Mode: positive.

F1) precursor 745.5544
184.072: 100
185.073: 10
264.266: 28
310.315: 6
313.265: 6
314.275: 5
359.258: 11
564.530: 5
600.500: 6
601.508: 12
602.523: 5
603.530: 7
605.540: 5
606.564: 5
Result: Best ion formula, uncertain: C41H79NO8P+. What was isolated is the M+1 isotope of that ion. Eluted at 715 s.

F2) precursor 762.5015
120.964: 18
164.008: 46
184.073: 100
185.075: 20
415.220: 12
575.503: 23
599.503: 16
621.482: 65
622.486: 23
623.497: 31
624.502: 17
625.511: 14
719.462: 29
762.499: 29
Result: Best ion formula, uncertain: C41H74NNaO8P+. Likely class: Glycerophospholipids. Eluted at 718 s.
Fragment ions: 762.499 C41H74NNaO8P+ (precursor); 719.462 C39H69NaO8P+ (C2H5N lost); 625.511 C39H70NaO4+; 624.502 C39H69NaO4+•; 621.482 C39H66NaO4+; 599.503 C39H67O4+; 164.008 C2H8NNaO4P+

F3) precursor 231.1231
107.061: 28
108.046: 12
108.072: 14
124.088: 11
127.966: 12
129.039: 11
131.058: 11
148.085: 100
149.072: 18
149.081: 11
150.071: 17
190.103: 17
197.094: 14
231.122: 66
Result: Best ion formula, uncertain: C12H15N4O+. The call may need more than this one scan. Some main peaks are unassigned, so the spectrum may be mixed. Eluted at 973 s.

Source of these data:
Species: Homo sapiens
MS platform: maXis
Sample metadata: material: gastrointestinal mucosal biopsy or stool; method: organic extract, maXis
Title: Human dataset
Repository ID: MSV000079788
